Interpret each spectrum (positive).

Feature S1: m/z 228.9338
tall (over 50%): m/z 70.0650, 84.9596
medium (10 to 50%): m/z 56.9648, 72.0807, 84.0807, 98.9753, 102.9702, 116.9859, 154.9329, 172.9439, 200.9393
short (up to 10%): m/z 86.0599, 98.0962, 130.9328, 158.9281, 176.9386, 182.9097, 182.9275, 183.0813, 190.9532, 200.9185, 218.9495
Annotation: Mass differences fit CO to 200.9393, C2H2O3 to 154.9329. No confident formula. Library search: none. Retention 0.7 min.

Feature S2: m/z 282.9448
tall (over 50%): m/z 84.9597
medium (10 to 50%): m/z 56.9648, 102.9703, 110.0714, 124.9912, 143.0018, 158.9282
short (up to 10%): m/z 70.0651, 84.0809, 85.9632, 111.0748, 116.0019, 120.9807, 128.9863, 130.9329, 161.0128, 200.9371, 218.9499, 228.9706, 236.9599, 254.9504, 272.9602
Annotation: Likely inorganic or metal-containing ion. Retention 0.7 min.

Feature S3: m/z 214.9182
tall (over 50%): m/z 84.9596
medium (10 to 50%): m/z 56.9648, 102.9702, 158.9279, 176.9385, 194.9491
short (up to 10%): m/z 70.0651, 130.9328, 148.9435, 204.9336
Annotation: Likely inorganic or metal-containing ion. Retention 0.7 min.

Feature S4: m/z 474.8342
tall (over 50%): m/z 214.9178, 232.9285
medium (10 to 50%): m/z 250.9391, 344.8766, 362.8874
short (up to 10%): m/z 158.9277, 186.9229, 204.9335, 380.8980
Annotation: Likely inorganic or metal-containing ion. Retention 0.7 min.

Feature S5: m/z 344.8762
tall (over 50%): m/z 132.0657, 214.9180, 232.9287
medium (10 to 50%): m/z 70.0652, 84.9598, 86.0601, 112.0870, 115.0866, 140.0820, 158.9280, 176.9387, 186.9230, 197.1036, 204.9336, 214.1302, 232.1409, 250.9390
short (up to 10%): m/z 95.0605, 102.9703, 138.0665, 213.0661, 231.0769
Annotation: Likely inorganic or metal-containing ion. This scan alone may not settle the call. Retention 0.7 min.

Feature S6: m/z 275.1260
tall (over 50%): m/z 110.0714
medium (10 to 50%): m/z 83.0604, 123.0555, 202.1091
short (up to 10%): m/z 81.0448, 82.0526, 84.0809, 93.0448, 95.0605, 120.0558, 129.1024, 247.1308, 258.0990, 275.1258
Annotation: Low-mass fragments fit 123.0555 C6H7N2O+, 110.0714 C5H8N3+, 83.0604 C4H7N2+. Often a marker: 110.0714 (histidine immonium); isomers are possible. Candidate ion formulas, none certain: C12H15N6O2+ (score 0.62, explains 100%). Top candidate: [M+H]+ of C12H14N6O2. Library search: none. Retention 0.7 min.

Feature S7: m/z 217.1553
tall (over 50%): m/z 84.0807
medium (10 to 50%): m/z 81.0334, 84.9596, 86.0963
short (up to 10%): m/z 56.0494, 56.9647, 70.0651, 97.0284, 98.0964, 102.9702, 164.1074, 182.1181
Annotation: Likely formula C10H20N2O3 ([M+H]+, ion C10H21N2O3+). Retention 0.7 min.

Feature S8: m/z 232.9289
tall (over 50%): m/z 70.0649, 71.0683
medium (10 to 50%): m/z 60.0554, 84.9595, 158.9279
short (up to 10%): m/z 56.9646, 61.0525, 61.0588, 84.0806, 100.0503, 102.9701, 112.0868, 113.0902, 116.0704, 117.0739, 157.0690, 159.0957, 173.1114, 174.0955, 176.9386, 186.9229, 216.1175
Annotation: Mass differences fit C2H2O3 to 158.9279. No confident formula. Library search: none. Retention 0.7 min.

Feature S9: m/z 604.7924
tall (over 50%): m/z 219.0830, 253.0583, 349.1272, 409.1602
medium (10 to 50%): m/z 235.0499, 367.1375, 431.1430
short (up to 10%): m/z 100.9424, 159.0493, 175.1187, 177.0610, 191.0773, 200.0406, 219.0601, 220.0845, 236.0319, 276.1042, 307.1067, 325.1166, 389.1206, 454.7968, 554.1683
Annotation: Likely inorganic or metal-containing ion. This scan alone may not settle the call. Retention 0.7 min.

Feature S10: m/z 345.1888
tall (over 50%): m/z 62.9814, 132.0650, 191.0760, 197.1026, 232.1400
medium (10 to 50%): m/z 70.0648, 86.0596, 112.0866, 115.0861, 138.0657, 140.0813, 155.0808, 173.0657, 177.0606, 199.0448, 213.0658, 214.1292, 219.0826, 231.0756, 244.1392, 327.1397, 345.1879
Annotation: Low-mass fragments fit 132.0650 C5H10NO3+, 86.0596 C4H8NO+, 70.0648 C4H8N+. Often a marker: 70.0648 (proline immonium); isomers are possible. No confident formula. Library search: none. Retention 0.7 min.

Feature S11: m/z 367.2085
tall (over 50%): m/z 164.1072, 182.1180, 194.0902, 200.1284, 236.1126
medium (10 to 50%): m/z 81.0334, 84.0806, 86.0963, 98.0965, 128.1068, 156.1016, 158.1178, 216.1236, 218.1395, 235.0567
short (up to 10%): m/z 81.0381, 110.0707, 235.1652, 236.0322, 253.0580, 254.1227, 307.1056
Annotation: Low-mass fragments fit 164.1072 C10H14NO+, 86.0963 C5H12N+, 84.0806 C5H10N+. Often a marker: 86.0963 (leucine or isoleucine immonium), 84.0806 (lysine or pipecolate immonium); isomers are possible. Candidate ion formulas, none certain: C15H31N2O8+ (score 0.17, explains 89%). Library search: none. Retention 0.7 min.

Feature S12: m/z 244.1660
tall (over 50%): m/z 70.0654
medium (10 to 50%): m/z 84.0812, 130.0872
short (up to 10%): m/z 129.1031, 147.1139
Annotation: Tentatively Lysylproline, NCCCCC(N)C(=O)N1CCCC1C(=O)O or a related isomer (C11H21N3O3, [M+H]+). Class: Carboxylic acids and derivatives. Retention 0.7 min.
Candidates for C11H21N3O3 [M+H]+, with the chance of each: Lysylproline, NCCCCC(N)C(=O)N1CCCC1C(=O)O: 8%; prolyllysine, NCCCCC(NC(=O)C1CCCN1)C(=O)O: 8%; none of these: 84%

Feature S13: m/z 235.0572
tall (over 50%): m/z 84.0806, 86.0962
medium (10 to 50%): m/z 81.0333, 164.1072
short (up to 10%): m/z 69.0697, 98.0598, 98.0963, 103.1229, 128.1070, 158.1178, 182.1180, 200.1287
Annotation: Low-mass fragments fit 86.0962 C5H12N+, 84.0806 C5H10N+, 81.0333 C5H5O+. Often a marker: 86.0962 (leucine or isoleucine immonium), 84.0806 (lysine or pipecolate immonium); isomers are possible. Candidate ion formulas, none certain: C8H15N2O2S2+ (score 0.82, explains 73%). Top candidate: [M+H]+ of C8H14N2O2S2. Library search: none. Retention 0.8 min.

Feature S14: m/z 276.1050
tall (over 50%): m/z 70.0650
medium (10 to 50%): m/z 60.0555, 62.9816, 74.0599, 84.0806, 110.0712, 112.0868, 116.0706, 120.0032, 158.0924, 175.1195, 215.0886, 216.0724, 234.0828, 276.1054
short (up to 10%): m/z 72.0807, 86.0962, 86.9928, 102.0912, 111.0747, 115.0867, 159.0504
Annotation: Low-mass fragments fit 110.0712 C5H8N3+, 74.0599 C3H8NO+, 70.0650 C4H8N+. Often a marker: 110.0712 (histidine immonium), 70.0650 (proline immonium); isomers are possible. Candidate ion formulas, none certain: C15H18NO2S+ (score 0.17, explains 44%). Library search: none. Retention 0.8 min.

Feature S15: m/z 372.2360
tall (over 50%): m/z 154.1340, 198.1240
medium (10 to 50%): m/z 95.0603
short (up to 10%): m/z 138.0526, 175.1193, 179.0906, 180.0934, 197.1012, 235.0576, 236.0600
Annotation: Ion formula probably C15H30N7O4+. This ion alone may not settle the call. Retention 0.8 min.

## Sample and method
Organism or sample type: Burkholderia
MS platform: Orbitrap ID-X
Study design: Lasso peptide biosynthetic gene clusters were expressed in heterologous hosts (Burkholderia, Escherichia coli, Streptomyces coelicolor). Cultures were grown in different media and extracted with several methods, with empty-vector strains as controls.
Run details: extract: butanol; method: Orbitrap ID-X LC-MS/MS; medium: 2S4G
Data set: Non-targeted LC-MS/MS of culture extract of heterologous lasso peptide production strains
